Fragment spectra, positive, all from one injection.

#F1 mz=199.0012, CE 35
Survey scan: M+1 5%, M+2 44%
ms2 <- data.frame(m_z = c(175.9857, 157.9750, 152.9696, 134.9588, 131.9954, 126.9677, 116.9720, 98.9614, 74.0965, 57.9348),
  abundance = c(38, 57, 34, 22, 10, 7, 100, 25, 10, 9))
Likely inorganic or metal-containing ion. Observed at 7.8 min.

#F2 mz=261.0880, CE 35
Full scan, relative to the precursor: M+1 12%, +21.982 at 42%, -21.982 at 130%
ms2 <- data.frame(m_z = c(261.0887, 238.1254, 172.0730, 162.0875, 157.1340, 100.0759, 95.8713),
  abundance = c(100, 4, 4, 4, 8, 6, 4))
The ion is C8H18N2NaO4S+. Another ion of the same compound would help confirm this. Observed at 7.8 min.

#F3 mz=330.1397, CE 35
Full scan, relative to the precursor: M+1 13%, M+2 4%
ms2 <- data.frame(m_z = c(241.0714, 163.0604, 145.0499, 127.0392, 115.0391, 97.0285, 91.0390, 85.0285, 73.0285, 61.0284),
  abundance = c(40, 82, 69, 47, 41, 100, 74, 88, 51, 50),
  assignment = c("C11H13O6+", "C6H11O5+", "C6H9O4+", "C6H7O3+", "C5H7O3+", "C5H5O2+", "C3H7O3+", "C4H5O2+", "C3H5O2+", "C2H5O2+"))
[M+NH4]+ of C11H20O10; a weak lead is Glcp-(1<->1)-Xylp, OCC1OC(OC2OCC(O)C(O)C2O)C(O)C(O)C1O or something close to it. Likely class: Organooxygen compounds. Observed at 7.8 min.
Structure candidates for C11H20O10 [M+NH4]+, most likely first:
- 0.14 Vicianose, OC1COC(OCC2OC(O)C(O)C(O)C2O)C(O)C1O
- 0.07 Glcp-(1<->1)-Xylp, OCC1OC(OC2OCC(O)C(O)C2O)C(O)C(O)C1O
- 0.07 Galactose-beta-1,4-xylose, OCC1OC(OC2COC(O)C(O)C2O)C(O)C(O)C1O
- 0.04 sambubiose, OCC1OC(O)C(OC2OCC(O)C(O)C2O)C(O)C1O
- 0.04 beta-Gal-(1->3)-Ara, OCC1OC(OC2C(O)COC(O)C2O)C(O)C(O)C1O
- 0.64 other

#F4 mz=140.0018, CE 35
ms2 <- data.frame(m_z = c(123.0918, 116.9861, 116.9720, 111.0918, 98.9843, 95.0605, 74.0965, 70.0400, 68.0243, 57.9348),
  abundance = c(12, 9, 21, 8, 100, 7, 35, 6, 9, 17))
Likely inorganic or metal-containing ion. The spectrum may be mixed. Observed at 7.8 min.

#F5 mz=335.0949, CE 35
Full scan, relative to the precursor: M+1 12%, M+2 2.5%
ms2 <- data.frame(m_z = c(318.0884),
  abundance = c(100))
The ion is C11H20NaO10+. Another ion of the same compound would help confirm this. Some main peaks are unassigned, so the spectrum may be mixed. Observed at 7.8 min.

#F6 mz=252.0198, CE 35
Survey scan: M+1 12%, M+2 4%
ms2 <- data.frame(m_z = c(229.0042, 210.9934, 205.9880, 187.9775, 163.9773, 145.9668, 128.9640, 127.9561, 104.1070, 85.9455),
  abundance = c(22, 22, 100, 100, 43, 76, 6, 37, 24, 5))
Likely inorganic or metal-containing ion. Observed at 7.8 min.

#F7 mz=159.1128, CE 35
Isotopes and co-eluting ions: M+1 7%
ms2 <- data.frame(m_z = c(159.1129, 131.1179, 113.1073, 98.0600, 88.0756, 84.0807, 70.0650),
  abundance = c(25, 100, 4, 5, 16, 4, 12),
  assignment = c("C7H15N2O2+ (precursor)", "C6H15N2O+", NA, "C5H8NO+", "C4H10NO+", NA, "C4H8N+"))
Likely 4-(2-hydroxyethyl)piperazine-1-carbaldehyde, O=CN1CCN(CCO)CC1 (C7H14N2O2, [M+H]+). Likely class: Diazinanes. Observed at 7.9 min.
Structure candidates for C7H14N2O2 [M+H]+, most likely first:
- 0.74 4-(2-hydroxyethyl)piperazine-1-carbaldehyde, O=CN1CCN(CCO)CC1
- 0.03 1-(2-hydroxyethyl)-3-methylpiperazin-2-one, CC1NCCN(CCO)C1=O
- 0.23 other

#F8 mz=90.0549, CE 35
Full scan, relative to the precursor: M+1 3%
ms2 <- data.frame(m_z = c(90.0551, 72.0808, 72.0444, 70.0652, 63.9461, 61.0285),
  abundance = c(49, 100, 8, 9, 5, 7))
The ion is C3H8NO2+. Observed at 7.9 min.

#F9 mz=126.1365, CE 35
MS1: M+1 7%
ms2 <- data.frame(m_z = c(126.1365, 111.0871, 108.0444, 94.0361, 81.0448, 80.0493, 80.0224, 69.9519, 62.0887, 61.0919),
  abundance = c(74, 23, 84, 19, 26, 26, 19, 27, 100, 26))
No confident formula. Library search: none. Observed at 7.9 min.

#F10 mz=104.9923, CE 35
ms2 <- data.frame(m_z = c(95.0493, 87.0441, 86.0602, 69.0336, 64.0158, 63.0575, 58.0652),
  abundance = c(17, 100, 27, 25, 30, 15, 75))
No confident formula. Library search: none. Observed at 7.9 min.

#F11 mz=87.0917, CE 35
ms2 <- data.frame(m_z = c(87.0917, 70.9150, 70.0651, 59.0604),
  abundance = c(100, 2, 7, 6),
  assignment = c("C4H11N2+ (precursor)", NA, "C4H8N+", "C2H7N2+"))
Ion C4H11N2+, likely [M+H]+ of C4H10N2; structure open. The spectrum may be mixed. Observed at 7.9 min.
Structure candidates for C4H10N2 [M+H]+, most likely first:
- 0.35 2-methylcyclopropane-1,1-diamine, CC1CC1(N)N
- 0.10 2-methylazetidin-2-amine, CC1(N)CCN1
- 0.04 1,3-dimethylaziridin-2-amine, CC1C(N)N1C
- 0.51 other

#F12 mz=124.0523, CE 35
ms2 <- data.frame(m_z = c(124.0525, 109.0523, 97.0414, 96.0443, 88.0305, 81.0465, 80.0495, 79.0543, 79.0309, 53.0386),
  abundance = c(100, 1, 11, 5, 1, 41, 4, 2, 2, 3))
Precursor loses HCN to 97.0414, HNCO to 81.0465. Small ions: 96.0443 C5H6NO+, 80.0495 C5H6N+, 79.0543 C6H7+, 53.0386 C4H5+. No confident formula. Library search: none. Observed at 7.9 min.

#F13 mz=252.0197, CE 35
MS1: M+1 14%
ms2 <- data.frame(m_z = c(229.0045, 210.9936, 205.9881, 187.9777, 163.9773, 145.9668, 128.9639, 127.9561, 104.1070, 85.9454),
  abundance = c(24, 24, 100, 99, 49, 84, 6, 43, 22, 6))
Likely inorganic or metal-containing ion. Observed at 7.9 min.

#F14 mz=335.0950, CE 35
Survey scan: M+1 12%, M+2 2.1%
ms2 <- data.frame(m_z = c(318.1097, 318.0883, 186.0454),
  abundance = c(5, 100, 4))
The ion is C11H20NaO10+. Another ion of the same compound would help confirm this. Some main peaks are unassigned, so the spectrum may be mixed. Observed at 7.9 min.

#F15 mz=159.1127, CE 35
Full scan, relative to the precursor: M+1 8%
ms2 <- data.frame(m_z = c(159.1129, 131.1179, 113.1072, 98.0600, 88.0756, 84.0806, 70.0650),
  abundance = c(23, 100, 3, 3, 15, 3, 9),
  assignment = c("C7H15N2O2+ (precursor)", "C6H15N2O+", NA, NA, "C4H10NO+", NA, "C4H8N+"))
Likely 4-(2-hydroxyethyl)piperazine-1-carbaldehyde, O=CN1CCN(CCO)CC1 (C7H14N2O2, [M+H]+). Likely class: Diazinanes. Observed at 7.9 min.
Structure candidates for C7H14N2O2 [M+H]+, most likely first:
- 0.74 4-(2-hydroxyethyl)piperazine-1-carbaldehyde, O=CN1CCN(CCO)CC1
- 0.03 1-(2-hydroxyethyl)-3-methylpiperazin-2-one, CC1NCCN(CCO)C1=O
- 0.23 other

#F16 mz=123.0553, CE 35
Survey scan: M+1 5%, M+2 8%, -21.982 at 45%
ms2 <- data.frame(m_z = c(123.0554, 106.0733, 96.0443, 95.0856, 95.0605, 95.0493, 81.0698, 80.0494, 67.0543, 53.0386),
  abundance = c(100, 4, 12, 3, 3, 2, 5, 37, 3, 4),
  assignment = c("C6H7N2O+ (precursor)", NA, "C5H6NO+", NA, "C5H7N2+", NA, NA, "C5H6N+", "C5H7+", "C4H5+"))
[M+H]+ of C6H6N2O; probably Nicotinamide, NC(=O)c1cccnc1 or a near isomer. Likely class: Pyridines and derivatives. Observed at 7.9 min.
Structure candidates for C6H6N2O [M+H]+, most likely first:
- 0.47 Nicotinamide, NC(=O)c1cccnc1
- 0.53 other

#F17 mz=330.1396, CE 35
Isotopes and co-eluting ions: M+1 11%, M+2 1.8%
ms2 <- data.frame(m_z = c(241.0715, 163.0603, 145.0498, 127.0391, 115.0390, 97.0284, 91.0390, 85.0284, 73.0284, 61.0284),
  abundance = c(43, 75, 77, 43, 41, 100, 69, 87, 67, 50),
  assignment = c("C11H13O6+", "C6H11O5+", "C6H9O4+", "C6H7O3+", "C5H7O3+", "C5H5O2+", "C3H7O3+", "C4H5O2+", "C3H5O2+", "C2H5O2+"))
[M+NH4]+ of C11H20O10; a weak lead is Glcp-(1<->1)-Xylp, OCC1OC(OC2OCC(O)C(O)C2O)C(O)C(O)C1O or something close to it. Likely class: Organooxygen compounds. Observed at 8.0 min.
Structure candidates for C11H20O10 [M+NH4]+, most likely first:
- 0.14 Vicianose, OC1COC(OCC2OC(O)C(O)C(O)C2O)C(O)C1O
- 0.07 Glcp-(1<->1)-Xylp, OCC1OC(OC2OCC(O)C(O)C2O)C(O)C(O)C1O
- 0.07 Galactose-beta-1,4-xylose, OCC1OC(OC2COC(O)C(O)C2O)C(O)C(O)C1O
- 0.04 sambubiose, OCC1OC(O)C(OC2OCC(O)C(O)C2O)C(O)C1O
- 0.04 beta-Gal-(1->3)-Ara, OCC1OC(OC2C(O)COC(O)C2O)C(O)C(O)C1O
- 0.64 other

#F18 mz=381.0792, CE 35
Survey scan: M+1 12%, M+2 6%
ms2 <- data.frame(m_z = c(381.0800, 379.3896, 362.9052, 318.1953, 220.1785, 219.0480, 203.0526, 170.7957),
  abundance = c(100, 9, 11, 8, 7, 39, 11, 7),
  assignment = c("C15H18NaO10+ (precursor)", NA, NA, NA, NA, "C6H12NaO7+", "C6H12NaO6+", NA))
Ion C15H18NaO10+, likely [M+Na]+ of C15H18O10; structure open. A better scan would help confirm this. Observed at 8.0 min.
Structure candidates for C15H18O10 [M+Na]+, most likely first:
- 0.11 O=C(C=Cc1ccc(O)c(O)c1)OOCC1OC(O)C(O)C(O)C1O
- 0.89 other

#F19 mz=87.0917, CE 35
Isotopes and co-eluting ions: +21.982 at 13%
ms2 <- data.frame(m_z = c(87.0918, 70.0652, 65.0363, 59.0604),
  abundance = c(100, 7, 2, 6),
  assignment = c("C4H11N2+ (precursor)", "C4H8N+", NA, "C2H7N2+"))
Ion C4H11N2+, likely [M+H]+ of C4H10N2; structure open. Observed at 8.0 min.
Structure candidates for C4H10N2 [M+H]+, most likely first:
- 0.06 2-ethylaziridin-1-amine, CCC1CN1N
- 0.06 1-ethenyl-1-ethylhydrazine, C=CN(N)CC
- 0.05 1,3-dimethylaziridin-2-amine, CC1C(N)N1C
- 0.83 other

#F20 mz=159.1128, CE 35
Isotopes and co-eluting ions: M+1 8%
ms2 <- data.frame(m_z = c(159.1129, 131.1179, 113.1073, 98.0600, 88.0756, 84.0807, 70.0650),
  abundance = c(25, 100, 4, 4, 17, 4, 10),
  assignment = c("C7H15N2O2+ (precursor)", "C6H15N2O+", NA, "C5H8NO+", "C4H10NO+", NA, "C4H8N+"))
Likely 4-(2-hydroxyethyl)piperazine-1-carbaldehyde, O=CN1CCN(CCO)CC1 (C7H14N2O2, [M+H]+). Likely class: Diazinanes. Observed at 8.0 min.
Structure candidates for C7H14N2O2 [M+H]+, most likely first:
- 0.74 4-(2-hydroxyethyl)piperazine-1-carbaldehyde, O=CN1CCN(CCO)CC1
- 0.03 1-(2-hydroxyethyl)-3-methylpiperazin-2-one, CC1NCCN(CCO)C1=O
- 0.23 other

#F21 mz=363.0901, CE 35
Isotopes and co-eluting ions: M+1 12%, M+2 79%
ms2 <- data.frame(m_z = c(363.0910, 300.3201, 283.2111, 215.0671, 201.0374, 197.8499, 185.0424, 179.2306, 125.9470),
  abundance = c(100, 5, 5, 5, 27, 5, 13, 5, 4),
  assignment = c("C12H20NaO11+ (precursor)", NA, NA, NA, "C6H10NaO6+", NA, "C6H10NaO5+", NA, NA))
Ion C12H20NaO11+, likely [M+Na]+ of C12H20O11; structure open. A better scan would help confirm this. Observed at 8.0 min.
Structure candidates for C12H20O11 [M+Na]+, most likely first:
- 0.28 lactobiono-1,5-lactone, O=C1OC(CO)C(OC2OC(CO)C(O)C(O)C2O)C(O)C1O
- 0.03 CC1OC(O)(OC2C(=O)OC(C(O)CO)C2O)C(O)C(O)C1O
- 0.69 other

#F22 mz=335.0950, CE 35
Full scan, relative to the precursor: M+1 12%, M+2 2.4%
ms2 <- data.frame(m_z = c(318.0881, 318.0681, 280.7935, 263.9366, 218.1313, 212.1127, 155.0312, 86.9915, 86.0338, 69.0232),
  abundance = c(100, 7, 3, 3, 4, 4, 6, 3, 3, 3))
The ion is C11H20NaO10+. Another ion of the same compound would help confirm this. Some main peaks are unassigned, so the spectrum may be mixed. Observed at 8.0 min.

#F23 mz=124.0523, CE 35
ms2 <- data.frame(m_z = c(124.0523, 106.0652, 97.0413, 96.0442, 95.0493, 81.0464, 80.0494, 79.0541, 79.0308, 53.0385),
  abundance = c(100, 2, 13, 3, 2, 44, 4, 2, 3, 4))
Precursor loses HCN to 97.0413, HNCO to 81.0464. Small ions: 96.0442 C5H6NO+, 80.0494 C5H6N+, 53.0385 C4H5+. No confident formula. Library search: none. Observed at 8.0 min.

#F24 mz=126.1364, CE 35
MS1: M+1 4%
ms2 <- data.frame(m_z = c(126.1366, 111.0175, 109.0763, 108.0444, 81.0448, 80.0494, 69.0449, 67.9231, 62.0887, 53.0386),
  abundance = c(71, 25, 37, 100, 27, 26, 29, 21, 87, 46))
No confident formula. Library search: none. Observed at 8.0 min.

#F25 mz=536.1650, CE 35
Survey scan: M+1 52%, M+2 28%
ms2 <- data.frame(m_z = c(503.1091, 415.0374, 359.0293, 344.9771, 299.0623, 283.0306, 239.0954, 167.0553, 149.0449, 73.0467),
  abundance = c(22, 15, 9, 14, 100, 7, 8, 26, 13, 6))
Likely siloxane background ion. Observed at 8.1 min.

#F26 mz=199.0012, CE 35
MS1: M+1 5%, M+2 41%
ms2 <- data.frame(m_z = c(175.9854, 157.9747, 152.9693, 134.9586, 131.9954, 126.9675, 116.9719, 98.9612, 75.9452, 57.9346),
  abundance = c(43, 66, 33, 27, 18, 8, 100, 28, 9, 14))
Likely inorganic or metal-containing ion. Observed at 8.1 min.

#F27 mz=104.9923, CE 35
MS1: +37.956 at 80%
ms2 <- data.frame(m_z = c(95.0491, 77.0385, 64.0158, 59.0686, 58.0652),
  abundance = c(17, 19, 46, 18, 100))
No confident formula. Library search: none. Observed at 8.1 min.

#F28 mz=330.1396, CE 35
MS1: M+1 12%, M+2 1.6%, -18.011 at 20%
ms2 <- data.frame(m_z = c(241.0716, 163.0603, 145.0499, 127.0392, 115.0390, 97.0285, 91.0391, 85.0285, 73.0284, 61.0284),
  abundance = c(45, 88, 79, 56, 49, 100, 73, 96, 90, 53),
  assignment = c("C11H13O6+", "C6H11O5+", "C6H9O4+", "C6H7O3+", "C5H7O3+", "C5H5O2+", "C3H7O3+", "C4H5O2+", "C3H5O2+", "C2H5O2+"))
[M+NH4]+ of C11H20O10; a weak lead is Glcp-(1<->1)-Xylp, OCC1OC(OC2OCC(O)C(O)C2O)C(O)C(O)C1O or something close to it. Likely class: Organooxygen compounds. Observed at 8.1 min.
Structure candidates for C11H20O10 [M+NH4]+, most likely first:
- 0.14 Vicianose, OC1COC(OCC2OC(O)C(O)C(O)C2O)C(O)C1O
- 0.07 Glcp-(1<->1)-Xylp, OCC1OC(OC2OCC(O)C(O)C2O)C(O)C(O)C1O
- 0.07 Galactose-beta-1,4-xylose, OCC1OC(OC2COC(O)C(O)C2O)C(O)C(O)C1O
- 0.04 sambubiose, OCC1OC(O)C(OC2OCC(O)C(O)C2O)C(O)C1O
- 0.04 beta-Gal-(1->3)-Ara, OCC1OC(OC2C(O)COC(O)C2O)C(O)C(O)C1O
- 0.64 other

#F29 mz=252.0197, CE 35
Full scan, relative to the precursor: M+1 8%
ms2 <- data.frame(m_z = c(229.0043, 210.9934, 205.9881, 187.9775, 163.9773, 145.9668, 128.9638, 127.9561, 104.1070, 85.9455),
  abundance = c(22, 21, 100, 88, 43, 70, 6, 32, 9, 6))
Likely inorganic or metal-containing ion. Observed at 8.1 min.

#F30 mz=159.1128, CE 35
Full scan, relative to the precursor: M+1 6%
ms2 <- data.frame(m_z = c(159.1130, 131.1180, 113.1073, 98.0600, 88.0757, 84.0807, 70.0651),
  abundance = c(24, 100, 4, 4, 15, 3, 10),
  assignment = c("C7H15N2O2+ (precursor)", "C6H15N2O+", "C6H13N2+", "C5H8NO+", "C4H10NO+", NA, "C4H8N+"))
Likely 4-(2-hydroxyethyl)piperazine-1-carbaldehyde, O=CN1CCN(CCO)CC1 (C7H14N2O2, [M+H]+). Likely class: Diazinanes. Observed at 8.1 min.
Structure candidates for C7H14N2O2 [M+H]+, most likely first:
- 0.74 4-(2-hydroxyethyl)piperazine-1-carbaldehyde, O=CN1CCN(CCO)CC1
- 0.03 1-(2-hydroxyethyl)-3-methylpiperazin-2-one, CC1NCCN(CCO)C1=O
- 0.23 other

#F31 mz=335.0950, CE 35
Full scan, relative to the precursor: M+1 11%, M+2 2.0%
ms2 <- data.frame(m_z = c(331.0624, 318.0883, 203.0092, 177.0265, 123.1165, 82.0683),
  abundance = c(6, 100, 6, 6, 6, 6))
The ion is C11H20NaO10+. Another ion of the same compound would help confirm this. Some main peaks are unassigned, so the spectrum may be mixed. Observed at 8.1 min.

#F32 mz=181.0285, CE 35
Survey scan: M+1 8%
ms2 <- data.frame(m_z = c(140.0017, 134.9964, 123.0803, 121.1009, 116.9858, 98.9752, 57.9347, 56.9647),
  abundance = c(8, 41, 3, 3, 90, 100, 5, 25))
Likely inorganic or metal-containing ion. Observed at 8.1 min.

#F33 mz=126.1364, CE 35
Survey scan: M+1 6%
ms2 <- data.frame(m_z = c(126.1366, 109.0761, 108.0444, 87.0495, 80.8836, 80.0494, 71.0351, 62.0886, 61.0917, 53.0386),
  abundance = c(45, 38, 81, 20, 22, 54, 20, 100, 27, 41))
No confident formula. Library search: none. Observed at 8.1 min.

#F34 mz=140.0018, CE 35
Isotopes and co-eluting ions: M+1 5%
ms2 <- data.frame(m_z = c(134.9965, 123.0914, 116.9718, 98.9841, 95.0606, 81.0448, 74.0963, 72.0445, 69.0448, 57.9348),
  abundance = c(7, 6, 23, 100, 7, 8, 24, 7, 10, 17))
Likely inorganic or metal-containing ion. Observed at 8.1 min.

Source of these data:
Sample origin: Homo sapiens
Instrument: Thermo Orbitrap Fusion Lumos Tribrid
Method: HILIC positive mode
Clinical group: leukemia
Material: pre-infusion CD19 CAR-T cells
Run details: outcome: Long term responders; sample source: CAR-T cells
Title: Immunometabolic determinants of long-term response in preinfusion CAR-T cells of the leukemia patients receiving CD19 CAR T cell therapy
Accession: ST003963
